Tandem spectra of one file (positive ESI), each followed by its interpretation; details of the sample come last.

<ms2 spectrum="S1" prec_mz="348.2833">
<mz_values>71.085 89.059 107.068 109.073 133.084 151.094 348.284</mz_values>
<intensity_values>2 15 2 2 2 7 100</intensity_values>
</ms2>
Likely the lipid NAE 18:1 (C20H39NO2, [M+Na]+). Another ion of the same compound would help confirm this. Estimated probability 0.90. Eluted at 7.8 min.

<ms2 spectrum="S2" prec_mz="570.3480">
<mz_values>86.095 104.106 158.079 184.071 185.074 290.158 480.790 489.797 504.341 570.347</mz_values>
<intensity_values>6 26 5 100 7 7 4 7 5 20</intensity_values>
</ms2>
Ion formula probably C30H53NO7P+. Estimated probability 0.62. Eluted at 6.7 min.

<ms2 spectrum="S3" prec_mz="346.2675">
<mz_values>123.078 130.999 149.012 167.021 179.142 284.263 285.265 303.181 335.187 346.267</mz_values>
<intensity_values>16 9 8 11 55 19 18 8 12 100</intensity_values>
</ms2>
A weak lead: NAE 18:2, C20H37NO2, [M+Na]+. Another ion of the same compound would help confirm this. Estimated probability 0.63. Eluted at 7.3 min.

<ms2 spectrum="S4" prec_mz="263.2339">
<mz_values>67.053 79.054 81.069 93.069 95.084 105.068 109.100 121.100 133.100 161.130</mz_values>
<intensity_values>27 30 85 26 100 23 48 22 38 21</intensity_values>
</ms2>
Assigned ions: 95.084 C7H11+, 81.069 C6H9+. Ion formula C18H31O+; adduct and structure open. Likely class: Fatty Acyls. Estimated probability 1.00. Eluted at 6.8 min.

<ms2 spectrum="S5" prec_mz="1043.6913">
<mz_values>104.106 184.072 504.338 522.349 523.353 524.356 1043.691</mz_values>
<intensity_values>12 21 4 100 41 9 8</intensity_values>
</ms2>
Ion formula C52H105N2O14P2+; adduct and structure open. This scan alone may not settle the call. Some main peaks are unassigned, so the spectrum may be mixed. Eluted at 6.8 min.

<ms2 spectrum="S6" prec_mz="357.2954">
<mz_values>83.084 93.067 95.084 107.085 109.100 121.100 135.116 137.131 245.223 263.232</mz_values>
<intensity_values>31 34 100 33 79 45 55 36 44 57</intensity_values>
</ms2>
Ion formula probably C21H41O4+. This scan alone may not settle the call. Estimated probability 0.70. Eluted at 6.7 min.

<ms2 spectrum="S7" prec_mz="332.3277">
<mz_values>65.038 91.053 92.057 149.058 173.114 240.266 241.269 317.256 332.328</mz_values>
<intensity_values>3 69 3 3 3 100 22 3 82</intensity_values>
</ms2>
Ion formula probably C23H42N+. This scan alone may not settle the call. Estimated probability 0.86. Eluted at 7.2 min.

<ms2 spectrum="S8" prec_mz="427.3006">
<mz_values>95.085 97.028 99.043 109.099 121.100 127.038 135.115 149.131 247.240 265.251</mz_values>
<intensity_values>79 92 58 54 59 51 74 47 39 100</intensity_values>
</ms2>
Precursor loses C6H10O5 to 265.251, C6H12O6 to 247.240. Peaks explained: 265.251 C18H33O+, 135.115 C10H15+, 121.100 C9H13+, 99.043 C5H7O2+, 97.028 C5H5O2+, 95.085 C7H11+. Ion formula probably C24H43O6+. Estimated probability 0.89. Eluted at 6.9 min.

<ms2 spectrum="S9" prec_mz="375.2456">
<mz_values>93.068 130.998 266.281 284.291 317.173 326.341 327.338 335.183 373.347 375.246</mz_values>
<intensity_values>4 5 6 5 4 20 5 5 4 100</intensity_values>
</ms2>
Ion formula probably C21H36NaO4+. Another ion of the same compound would help confirm this. Eluted at 7.3 min.

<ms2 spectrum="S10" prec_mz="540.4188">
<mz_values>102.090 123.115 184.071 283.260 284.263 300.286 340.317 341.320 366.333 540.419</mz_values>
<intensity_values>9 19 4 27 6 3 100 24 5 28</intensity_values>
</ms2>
Fragment formulas: 366.333 C23H44NO2+, 340.317 C21H42NO2+, 283.260 C18H35O2+, 123.115 C9H15+, 102.090 C5H12NO+. Ion C31H58NO6+, likely [M+H]+ of C31H57NO6; structure open. Likely class: Fatty Acyls. Estimated probability 0.81. Eluted at 7.5 min.
Chance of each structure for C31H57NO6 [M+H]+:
CCCCCCCCCCCCCCCC(=O)OCCN1C(C)(C)CC(OC(=O)CCC(=O)O)CC1(C)C (in silico) (0.23)
none of these (0.77)

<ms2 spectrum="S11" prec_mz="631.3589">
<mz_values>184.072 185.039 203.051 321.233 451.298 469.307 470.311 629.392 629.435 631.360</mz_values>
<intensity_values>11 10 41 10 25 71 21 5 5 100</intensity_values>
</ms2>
Precursor loses C6H10O5 to 469.307, C6H12O6 to 451.298. Ion formula probably C30H56NaO12+. This scan alone may not settle the call. Estimated probability 0.56. Eluted at 7.4 min.
Chance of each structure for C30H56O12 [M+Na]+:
CCCCCCCCCCCCCCCCCC(=O)OCC1(OC2OC(CO)C(O)C(O)C2O)OC(CO)C(O)C1O (0.04)
CCCCCCCCCCCCCCCCCC(=O)OCC1OC(OC2(CO)OC(CO)C(O)C2O)C(O)C(O)C1O (0.03)
CCCCCCCCCCCCCCCCCC(=O)OCC1OC(OC2OC(CO)C(O)C(O)C2O)C(O)C(O)C1O (0.03)
none of these (0.90)

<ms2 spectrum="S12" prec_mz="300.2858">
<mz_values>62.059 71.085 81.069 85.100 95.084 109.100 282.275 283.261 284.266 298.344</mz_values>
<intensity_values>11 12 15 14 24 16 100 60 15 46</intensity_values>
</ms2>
Precursor loses NH3 to 283.261, H2O to 282.275. Likely Palmitoylethanolamide, CCCCCCCCCCCCCCCC(=O)NCCO or a close isomer (C18H37NO2, [M+H]+). Likely class: Organonitrogen compounds. Estimated probability 0.72. Eluted at 7.6 min.
Chance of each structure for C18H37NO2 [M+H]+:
Palmitoylethanolamide, CCCCCCCCCCCCCCCC(=O)NCCO (0.72)
2-aminoethyl hexadecanoate, CCCCCCCCCCCCCCCC(=O)OCCN (0.04)
none of these (0.24)

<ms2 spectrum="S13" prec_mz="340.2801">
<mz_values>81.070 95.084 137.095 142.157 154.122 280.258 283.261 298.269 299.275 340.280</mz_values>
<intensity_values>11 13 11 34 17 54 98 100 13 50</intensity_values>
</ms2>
Precursor loses C2H2O to 298.269, C2H4O2 to 280.258. Ion formula probably C20H38NO3+. This scan alone may not settle the call. Estimated probability 0.87. Eluted at 7.6 min.

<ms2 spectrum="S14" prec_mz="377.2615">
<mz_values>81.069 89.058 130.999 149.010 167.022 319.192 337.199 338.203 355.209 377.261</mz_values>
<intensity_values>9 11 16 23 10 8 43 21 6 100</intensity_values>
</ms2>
Ion formula probably C21H38NaO4+. Another ion of the same compound would help confirm this. Eluted at 7.8 min.

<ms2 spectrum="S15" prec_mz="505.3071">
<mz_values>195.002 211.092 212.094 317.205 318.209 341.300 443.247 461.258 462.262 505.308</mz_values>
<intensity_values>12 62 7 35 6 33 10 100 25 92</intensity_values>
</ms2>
Ion formula probably C27H46NaO7+. This scan alone may not settle the call. Eluted at 7.2 min.

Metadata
Source given for the study: food metagenome
Acquired on: maXis
Preparation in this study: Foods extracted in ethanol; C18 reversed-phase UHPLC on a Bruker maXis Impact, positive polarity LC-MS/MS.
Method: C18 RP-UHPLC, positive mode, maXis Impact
Dose: 1x dilution
Extract: ethanol
Material: food
Dataset: FOOD Project - Plate 1
Keywords: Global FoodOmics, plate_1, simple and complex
